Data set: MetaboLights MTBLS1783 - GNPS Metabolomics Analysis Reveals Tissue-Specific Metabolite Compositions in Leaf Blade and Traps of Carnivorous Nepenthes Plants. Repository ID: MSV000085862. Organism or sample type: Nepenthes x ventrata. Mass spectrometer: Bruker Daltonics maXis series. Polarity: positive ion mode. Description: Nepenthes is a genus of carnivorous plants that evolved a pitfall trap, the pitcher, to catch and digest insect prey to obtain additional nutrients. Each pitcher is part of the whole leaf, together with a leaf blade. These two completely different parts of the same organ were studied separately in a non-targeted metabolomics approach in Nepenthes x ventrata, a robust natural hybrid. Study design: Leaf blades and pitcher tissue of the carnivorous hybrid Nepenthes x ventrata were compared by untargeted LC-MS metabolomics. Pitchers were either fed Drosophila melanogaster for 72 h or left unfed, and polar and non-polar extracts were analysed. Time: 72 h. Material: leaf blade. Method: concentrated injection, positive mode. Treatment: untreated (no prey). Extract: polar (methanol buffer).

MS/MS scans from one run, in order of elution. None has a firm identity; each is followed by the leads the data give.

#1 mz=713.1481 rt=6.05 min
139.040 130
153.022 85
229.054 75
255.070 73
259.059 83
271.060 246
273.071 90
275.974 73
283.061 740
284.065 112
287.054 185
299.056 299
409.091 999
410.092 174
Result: Likely formula C37H28O15 ([M+H]+, ion C37H29O15+). Confidence 0.88.
Peak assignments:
409.091 C22H17O8+
299.056 C16H11O6+
287.054 C15H11O6+
283.061 C16H11O5+
271.060 C15H11O5+
259.059 C14H11O5+
229.054 C6H13O9+

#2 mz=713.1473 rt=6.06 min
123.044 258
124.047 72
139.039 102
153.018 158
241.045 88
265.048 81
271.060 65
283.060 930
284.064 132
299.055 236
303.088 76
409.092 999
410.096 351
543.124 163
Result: Likely formula C37H28O15 ([M+H]+, ion C37H29O15+). Confidence 0.87.
Peak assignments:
409.092 C22H17O8+
299.055 C16H11O6+
283.060 C16H11O5+
271.060 C15H11O5+
265.048 C16H9O4+
153.018 C7H5O4+
139.039 C7H7O3+
123.044 C7H7O2+

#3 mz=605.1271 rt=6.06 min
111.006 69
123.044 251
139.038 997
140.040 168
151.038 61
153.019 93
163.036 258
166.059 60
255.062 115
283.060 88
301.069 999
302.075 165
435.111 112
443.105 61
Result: Likely formula C31H24O13 ([M+H]+, ion C31H25O13+). A better scan would help confirm this. Confidence 0.75.
Peak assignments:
301.069 C16H13O6+
283.060 C16H11O5+
151.038 C8H7O3+
139.038 C7H7O3+
123.044 C7H7O2+

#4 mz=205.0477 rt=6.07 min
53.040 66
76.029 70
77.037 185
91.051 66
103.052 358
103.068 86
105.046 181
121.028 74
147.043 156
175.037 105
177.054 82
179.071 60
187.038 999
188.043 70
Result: Ion formula C11H9O4+; adduct and structure open. A better scan would help confirm this.

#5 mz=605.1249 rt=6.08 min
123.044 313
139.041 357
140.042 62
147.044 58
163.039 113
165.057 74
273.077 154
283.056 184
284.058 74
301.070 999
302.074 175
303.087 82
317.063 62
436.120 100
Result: Likely formula C31H24O13 ([M+H]+, ion C31H25O13+). A better scan would help confirm this. Confidence 0.75.
Peak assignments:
301.070 C16H13O6+
163.039 C9H7O3+
147.044 C9H7O2+
123.044 C7H7O2+

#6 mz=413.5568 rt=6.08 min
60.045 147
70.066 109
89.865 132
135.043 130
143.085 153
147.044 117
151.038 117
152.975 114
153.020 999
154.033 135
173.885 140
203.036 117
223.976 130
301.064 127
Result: By mass alone: 143.085 C11H11+, 70.066 C4H8N+. No confident formula. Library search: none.

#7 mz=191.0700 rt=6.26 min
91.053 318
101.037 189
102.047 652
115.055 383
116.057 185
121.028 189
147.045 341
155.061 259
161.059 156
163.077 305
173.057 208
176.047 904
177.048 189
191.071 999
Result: Ion formula probably C11H11O3+. A better scan would help confirm this. Confidence 0.89.
Peak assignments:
191.071 C11H11O3+ (precursor)
176.047 C10H8O3+•
161.059 C10H9O2+ loss of CH2O
147.045 C9H7O2+ loss of C2H4O
121.028 C7H5O2+ loss of C4H6O
115.055 C9H7+ loss of C2H4O3
102.047 C8H6+•

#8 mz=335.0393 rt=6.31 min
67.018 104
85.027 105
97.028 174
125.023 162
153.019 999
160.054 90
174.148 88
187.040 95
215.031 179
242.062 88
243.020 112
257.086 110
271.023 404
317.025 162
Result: Ion formula probably C15H11O9+. Confidence 0.69.
Peak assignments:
153.019 C7H5O4+ loss of C8H6O5
125.023 C6H5O3+
97.028 C5H5O2+
67.018 C4H3O+
